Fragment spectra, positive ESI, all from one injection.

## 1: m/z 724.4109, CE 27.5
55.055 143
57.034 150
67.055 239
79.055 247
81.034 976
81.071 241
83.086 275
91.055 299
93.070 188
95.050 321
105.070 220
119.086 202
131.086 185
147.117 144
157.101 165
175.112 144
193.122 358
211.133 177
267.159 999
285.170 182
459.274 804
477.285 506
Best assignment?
Small ions: 157.101 C12H13+, 147.117 C11H15+, 131.086 C10H11+, 119.086 C9H11+, 105.070 C8H9+, 95.050 C6H7O+, 93.070 C7H9+, 91.055 C7H7+. Possible markers: 91.055 (benzyl or tropylium). Formula candidates: C38H64NO8P2+ 0.08. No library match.

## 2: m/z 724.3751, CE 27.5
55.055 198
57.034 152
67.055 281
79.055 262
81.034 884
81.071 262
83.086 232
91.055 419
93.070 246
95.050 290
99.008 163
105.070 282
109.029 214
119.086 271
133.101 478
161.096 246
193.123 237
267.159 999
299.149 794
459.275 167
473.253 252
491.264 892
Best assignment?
Small ions: 161.096 C11H13O+, 133.101 C10H13+, 119.086 C9H11+, 109.029 C6H5O2+, 105.070 C8H9+, 99.008 C4H3O3+, 95.050 C6H7O+, 93.070 C7H9+, 91.055 C7H7+. Possible markers: 91.055 (benzyl or tropylium). Formula: undetermined. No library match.

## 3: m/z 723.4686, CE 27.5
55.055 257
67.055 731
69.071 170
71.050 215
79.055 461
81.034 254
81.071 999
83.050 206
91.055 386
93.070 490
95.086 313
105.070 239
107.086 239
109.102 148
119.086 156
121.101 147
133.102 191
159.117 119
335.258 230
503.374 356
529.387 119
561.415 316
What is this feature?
Best ion formula, uncertain: C40H67O11+. (p = 0.56).
Peak formulas, by exact mass: 55.055 C4H7+ | 67.055 C5H7+ | 69.071 C5H9+ | 71.050 C4H7O+ | 79.055 C6H7+ | 81.034 C5H5O+ | 81.071 C6H9+ | 83.050 C5H7O+ | 91.055 C7H7+ | 93.070 C7H9+ | 95.086 C7H11+ | 105.070 C8H9+ | 107.086 C8H11+ | 109.102 C8H13+ | 119.086 C9H11+ | 121.101 C9H13+ | 133.102 C10H13+ | 159.117 C12H15+ | 335.258 C21H35O3+ | 503.374 C31H51O5+ | 561.415 C34H57O6+

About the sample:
Source given for the study: Tamarindus indica
Instrument: Q Exactive
Study: Reference metabolome of Tamarindus indica, several tissues, redundant spectra removed
